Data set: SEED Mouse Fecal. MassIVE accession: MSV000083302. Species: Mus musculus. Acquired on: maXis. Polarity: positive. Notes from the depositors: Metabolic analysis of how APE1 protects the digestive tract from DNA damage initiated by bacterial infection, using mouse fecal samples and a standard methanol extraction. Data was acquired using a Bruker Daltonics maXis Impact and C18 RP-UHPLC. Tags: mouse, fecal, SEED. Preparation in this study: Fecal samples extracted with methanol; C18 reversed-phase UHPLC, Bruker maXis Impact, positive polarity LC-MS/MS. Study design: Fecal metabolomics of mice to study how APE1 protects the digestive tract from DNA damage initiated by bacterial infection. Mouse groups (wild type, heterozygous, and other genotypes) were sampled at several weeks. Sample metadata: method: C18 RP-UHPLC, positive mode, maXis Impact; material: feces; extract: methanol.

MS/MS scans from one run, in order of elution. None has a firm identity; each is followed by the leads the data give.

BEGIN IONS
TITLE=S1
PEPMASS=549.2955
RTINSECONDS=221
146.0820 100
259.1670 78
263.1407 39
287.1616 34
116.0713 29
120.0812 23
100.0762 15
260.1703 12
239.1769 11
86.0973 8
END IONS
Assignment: Fragments with one fitting formula: 120.0812 C8H10N+, 116.0713 C5H10NO2+, 86.0973 C5H12N+. Often a marker: 120.0812 (phenylalanine immonium); isomers are possible.

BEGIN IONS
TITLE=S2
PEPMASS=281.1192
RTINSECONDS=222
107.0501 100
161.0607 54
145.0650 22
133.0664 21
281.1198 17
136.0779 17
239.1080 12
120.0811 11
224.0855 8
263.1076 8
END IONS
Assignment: Precursor loses C2H2O to 239.1080. Fragments with one fitting formula: 120.0811 C8H10N+, 107.0501 C7H7O+.

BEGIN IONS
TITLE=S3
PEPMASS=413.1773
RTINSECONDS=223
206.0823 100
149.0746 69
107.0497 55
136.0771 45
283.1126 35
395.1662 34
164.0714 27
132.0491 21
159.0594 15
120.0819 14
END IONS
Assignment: Ion C19H29N2O6S+, likely [M+H]+ of C19H28N2O6S; structure open. This scan alone may not settle the call. (p = 0.85).
Peak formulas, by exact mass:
- 107.0497 C7H7O+
- 120.0819 C8H10N+
- 132.0491 C5H10NOS+
- 136.0771 C8H10NO+
- 149.0746 C5H13N2OS+
- 159.0594 C6H11N2OS+
- 164.0714 C9H10NO2+
- 206.0823 C11H12NO3+
- 395.1662 C19H27N2O5S+
Possible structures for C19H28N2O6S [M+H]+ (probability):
- CC(C)(CO)C(O)C(=O)NCCC(=O)NCCSC(=O)Cc1ccc(O)cc1 (in silico) 0.14
- not listed 0.86

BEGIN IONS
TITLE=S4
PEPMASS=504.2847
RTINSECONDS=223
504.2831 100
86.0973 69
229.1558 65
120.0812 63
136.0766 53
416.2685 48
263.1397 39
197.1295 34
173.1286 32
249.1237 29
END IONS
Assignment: Ion C25H38N5O6+, likely [M+H]+ of C25H37N5O6; structure open. (p = 0.74).
Peak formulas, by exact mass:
- 86.0973 C5H12N+
- 120.0812 C8H10N+
- 136.0766 C8H10NO+
- 173.1286 C8H17N2O2+
- 197.1295 C10H17N2O2+
- 229.1558 C11H21N2O3+
- 249.1237 C13H17N2O3+
- 263.1397 C14H19N2O3+
- 416.2685 C22H34N5O3+
- 504.2831 C25H38N5O6+ precursor

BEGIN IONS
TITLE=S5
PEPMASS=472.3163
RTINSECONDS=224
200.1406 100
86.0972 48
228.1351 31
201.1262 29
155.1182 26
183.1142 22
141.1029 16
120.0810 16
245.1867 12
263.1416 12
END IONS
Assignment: Ion C22H42N5O6+, likely [M+H]+ of C22H41N5O6; structure open. (p = 0.77).
Peak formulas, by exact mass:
- 86.0972 C5H12N+
- 120.0810 C8H10N+
- 141.1029 C7H13N2O+
- 155.1182 C8H15N2O+
- 183.1142 C9H15N2O2+
- 228.1351 C10H18N3O3+
- 245.1867 C12H25N2O3+

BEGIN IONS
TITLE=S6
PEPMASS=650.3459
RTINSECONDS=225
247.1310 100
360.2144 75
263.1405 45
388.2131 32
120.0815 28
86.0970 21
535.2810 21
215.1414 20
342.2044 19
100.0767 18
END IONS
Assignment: Tentative composition C31H48N5O10+. This scan alone may not settle the call. (p = 0.61).
Peak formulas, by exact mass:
- 86.0970 C5H12N+
- 100.0767 C5H10NO+
- 120.0815 C8H10N+
- 263.1405 C14H19N2O3+
- 388.2131 C22H30NO5+

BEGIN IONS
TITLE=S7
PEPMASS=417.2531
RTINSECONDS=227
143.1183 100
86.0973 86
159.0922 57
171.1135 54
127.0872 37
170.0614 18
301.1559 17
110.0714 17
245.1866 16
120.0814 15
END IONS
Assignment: Fragments with one fitting formula: 120.0814 C8H10N+, 86.0973 C5H12N+. Often a marker: 86.0973 (leucine or isoleucine immonium); isomers are possible.

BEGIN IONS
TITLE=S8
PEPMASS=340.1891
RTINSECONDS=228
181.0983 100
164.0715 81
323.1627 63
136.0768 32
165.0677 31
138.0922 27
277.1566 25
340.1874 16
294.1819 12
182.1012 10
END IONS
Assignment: Tentative composition C16H26N3O5+. This scan alone may not settle the call. (p = 0.74).
Peak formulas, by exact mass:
- 136.0768 C8H10NO+
- 138.0922 C8H12NO+
- 164.0715 C9H10NO2+
- 181.0983 C9H13N2O2+
- 277.1566 C15H21N2O3+
- 294.1819 C15H24N3O3+
- 323.1627 C16H23N2O5+
- 340.1874 C16H26N3O5+ precursor
